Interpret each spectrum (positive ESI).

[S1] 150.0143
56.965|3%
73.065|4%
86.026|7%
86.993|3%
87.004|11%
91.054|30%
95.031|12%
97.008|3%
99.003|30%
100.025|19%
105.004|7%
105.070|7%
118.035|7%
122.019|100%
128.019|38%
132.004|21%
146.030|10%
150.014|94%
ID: Neutral losses: H2O to 132.004, CO to 122.019. Elutes at 153 s.

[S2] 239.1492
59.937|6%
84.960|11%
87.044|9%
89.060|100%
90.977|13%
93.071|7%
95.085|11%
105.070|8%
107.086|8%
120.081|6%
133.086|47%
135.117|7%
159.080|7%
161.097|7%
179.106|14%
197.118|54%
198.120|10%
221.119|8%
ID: Fragments: 133.086 C6H13O3+, 107.086 C8H11+, 105.070 C8H9+, 95.085 C7H11+, 89.060 C4H9O2+, 87.044 C4H7O2+. [M+H]+ of C10H22O6; best candidate, uncertain: pentaethylene glycol, OCCOCCOCCOCCOCCO. (p = 0.52). Elutes at 146 s.
Candidates for C10H22O6 [M+H]+, with the chance of each: pentaethylene glycol, OCCOCCOCCOCCOCCO 52%; other 48%

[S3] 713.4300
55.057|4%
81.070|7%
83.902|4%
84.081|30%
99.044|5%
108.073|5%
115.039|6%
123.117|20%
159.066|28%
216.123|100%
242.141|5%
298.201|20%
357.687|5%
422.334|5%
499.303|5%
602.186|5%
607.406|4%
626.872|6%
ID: Low-mass fragments fit 123.117 C9H15+, 115.039 C5H7O3+, 84.081 C5H10N+, 81.070 C6H9+. Elutes at 161 s.

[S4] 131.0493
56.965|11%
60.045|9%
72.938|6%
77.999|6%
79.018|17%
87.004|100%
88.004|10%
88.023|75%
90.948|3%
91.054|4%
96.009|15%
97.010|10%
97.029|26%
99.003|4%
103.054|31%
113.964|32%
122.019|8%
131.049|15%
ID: Neutral losses: CO to 103.054. The ion is C9H7O+. A better scan would help confirm this. Much of the strong signal is not assigned to this ion. Elutes at 158 s.

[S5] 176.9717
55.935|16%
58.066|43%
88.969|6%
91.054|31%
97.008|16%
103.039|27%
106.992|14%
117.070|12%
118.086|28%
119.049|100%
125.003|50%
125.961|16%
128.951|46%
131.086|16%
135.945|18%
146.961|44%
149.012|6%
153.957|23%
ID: Likely iron adduct ion: FeC3H7NO4+. (p = 0.92). Elutes at 152 s.

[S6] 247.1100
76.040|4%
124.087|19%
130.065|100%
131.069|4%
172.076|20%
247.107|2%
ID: Unknown. Elutes at 159 s.

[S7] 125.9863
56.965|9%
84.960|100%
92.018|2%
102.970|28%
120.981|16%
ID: Likely calcium adduct ion: CaC3H4NO2+. (p = 0.65). Elutes at 149 s.

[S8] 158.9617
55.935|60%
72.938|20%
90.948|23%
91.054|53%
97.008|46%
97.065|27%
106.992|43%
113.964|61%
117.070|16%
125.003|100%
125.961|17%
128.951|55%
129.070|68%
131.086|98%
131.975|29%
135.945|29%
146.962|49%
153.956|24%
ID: Likely iron adduct ion: FeC3H5NO3+. (p = 0.97). Elutes at 158 s.

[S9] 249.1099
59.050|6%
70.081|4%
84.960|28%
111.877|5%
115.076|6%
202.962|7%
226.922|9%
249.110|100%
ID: The ion is C12H18NaO4+. This ion alone may not settle the call. Elutes at 150 s.

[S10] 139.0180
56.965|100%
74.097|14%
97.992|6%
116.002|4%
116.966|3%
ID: Likely inorganic or metal-containing ion. (p = 0.80). Elutes at 158 s.

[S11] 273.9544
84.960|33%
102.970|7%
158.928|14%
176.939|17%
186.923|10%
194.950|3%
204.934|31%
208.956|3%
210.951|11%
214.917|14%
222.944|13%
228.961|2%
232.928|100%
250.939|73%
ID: Likely inorganic or metal-containing ion. (p = 0.80). Elutes at 149 s.

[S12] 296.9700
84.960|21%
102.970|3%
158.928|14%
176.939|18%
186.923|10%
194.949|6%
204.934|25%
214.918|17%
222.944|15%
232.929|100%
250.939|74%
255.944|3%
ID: Likely inorganic or metal-containing ion. (p = 0.80). Elutes at 156 s.

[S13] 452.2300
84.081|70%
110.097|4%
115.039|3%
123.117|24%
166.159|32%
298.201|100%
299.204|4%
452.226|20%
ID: Candidate ion formulas, none certain: C18H39NNaO8S+ (100% of fragment height). The first would be C18H39NO8S as [M+Na]+. Assuming C18H39NNaO8S+: peaks explained: 298.201 C16H28NO4+, 166.159 C11H20N+, 84.081 C5H10N+. Elutes at 156 s.

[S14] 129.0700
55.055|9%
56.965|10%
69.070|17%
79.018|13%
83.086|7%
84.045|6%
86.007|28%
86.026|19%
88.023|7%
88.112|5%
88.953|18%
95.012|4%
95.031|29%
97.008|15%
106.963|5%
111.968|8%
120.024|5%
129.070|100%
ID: Best ion formula, uncertain: C10H9+. Elutes at 155 s.

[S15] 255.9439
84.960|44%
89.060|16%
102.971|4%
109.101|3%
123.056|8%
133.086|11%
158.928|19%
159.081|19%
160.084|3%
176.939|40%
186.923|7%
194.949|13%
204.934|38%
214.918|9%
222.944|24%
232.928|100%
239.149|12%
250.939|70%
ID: Likely inorganic or metal-containing ion. (p = 0.80). Elutes at 156 s.

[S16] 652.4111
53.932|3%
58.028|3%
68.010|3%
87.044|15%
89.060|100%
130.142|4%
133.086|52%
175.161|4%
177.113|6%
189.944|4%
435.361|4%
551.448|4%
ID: [M+NH4]+ of C28H58O15, probably HO-PEG14-OH, OCCOCCOCCOCCOCCOCCOCCOCCOCCOCCOCCOCCOCCOCCO. Class: Organooxygen compounds. (p = 0.85). Elutes at 151 s.
Candidates for C28H58O15 [M+NH4]+, with the chance of each: HO-PEG14-OH, OCCOCCOCCOCCOCCOCCOCCOCCOCCOCCOCCOCCOCCOCCO 85%; other 15%

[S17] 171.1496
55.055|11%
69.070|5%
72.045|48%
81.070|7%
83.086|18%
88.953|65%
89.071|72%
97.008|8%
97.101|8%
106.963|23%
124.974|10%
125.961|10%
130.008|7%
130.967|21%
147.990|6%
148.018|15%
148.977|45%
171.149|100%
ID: Assigned ions: 89.071 C3H9N2O+, 83.086 C6H11+, 72.045 C3H6NO+, 55.055 C4H7+. Ion C9H19N2O+, likely [M+H]+ of C9H18N2O; structure open. Elutes at 160 s.

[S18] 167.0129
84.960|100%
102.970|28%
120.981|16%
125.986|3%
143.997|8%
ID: Likely inorganic or metal-containing ion. (p = 0.80). Elutes at 152 s.

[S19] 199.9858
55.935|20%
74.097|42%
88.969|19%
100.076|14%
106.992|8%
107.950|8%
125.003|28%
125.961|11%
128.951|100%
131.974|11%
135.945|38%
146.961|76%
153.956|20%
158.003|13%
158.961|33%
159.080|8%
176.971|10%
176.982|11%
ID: Likely inorganic or metal-containing ion. (p = 0.80). Elutes at 153 s.

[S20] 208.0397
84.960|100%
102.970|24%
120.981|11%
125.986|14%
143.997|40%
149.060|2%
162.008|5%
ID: Likely calcium adduct ion: CaC7H10N3O2+. (p = 0.80). Elutes at 146 s.

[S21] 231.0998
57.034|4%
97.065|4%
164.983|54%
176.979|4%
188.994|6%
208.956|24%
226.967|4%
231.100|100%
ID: Likely inorganic or metal-containing ion. (p = 0.80). Elutes at 148 s.

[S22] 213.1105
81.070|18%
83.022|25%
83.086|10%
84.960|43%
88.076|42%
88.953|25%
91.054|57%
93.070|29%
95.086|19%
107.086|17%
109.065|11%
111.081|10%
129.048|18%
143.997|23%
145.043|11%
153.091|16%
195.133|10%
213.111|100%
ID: Best ion formula, uncertain: C9H18NaO4+. This spectrum alone may not be enough to confirm it. (p = 0.74). Elutes at 160 s.

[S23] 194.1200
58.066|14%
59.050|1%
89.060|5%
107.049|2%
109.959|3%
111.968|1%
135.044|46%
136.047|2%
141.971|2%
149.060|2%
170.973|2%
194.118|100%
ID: Fragments: 135.044 C8H7O2+, 107.049 C7H7O+, 58.066 C3H8N+. Ion C11H16NO2+, likely [M+H]+ of C11H15NO2; structure open. (p = 0.82). Elutes at 162 s.
Candidates for C11H15NO2 [M+H]+, with the chance of each: Butyl 4-aminobenzoate, CCCCOC(=O)c1ccc(N)cc1 20%; pentyl pyridine-4-carboxylate, CCCCCOC(=O)c1ccncc1 4%; other 76%

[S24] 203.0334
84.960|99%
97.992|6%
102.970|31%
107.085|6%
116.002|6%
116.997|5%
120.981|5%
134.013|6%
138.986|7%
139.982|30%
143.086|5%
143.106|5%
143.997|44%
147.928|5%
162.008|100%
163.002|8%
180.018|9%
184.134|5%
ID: Likely calcium adduct ion: CaC5H11N2O4+. (p = 0.66). Elutes at 154 s.

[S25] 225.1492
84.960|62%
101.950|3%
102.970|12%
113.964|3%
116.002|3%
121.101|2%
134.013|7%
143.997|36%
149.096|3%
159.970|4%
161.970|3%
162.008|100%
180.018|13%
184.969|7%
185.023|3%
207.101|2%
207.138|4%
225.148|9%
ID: Best ion formula, uncertain: C13H21O3+. A better scan would help confirm this. Much of the strong signal is not assigned to this ion. Elutes at 150 s.

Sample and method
Organism: Homo sapiens
Mass spectrometer: Q Exactive
Preparation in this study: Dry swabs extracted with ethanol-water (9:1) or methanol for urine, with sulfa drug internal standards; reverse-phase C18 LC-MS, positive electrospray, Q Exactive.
Sample metadata: method: C18 positive ESI, Q Exactive; run type: standard; material: standard mix of compounds
Project: Amerindians UrbanizationGradient
Keywords: feces, urine, skin, urban
Repository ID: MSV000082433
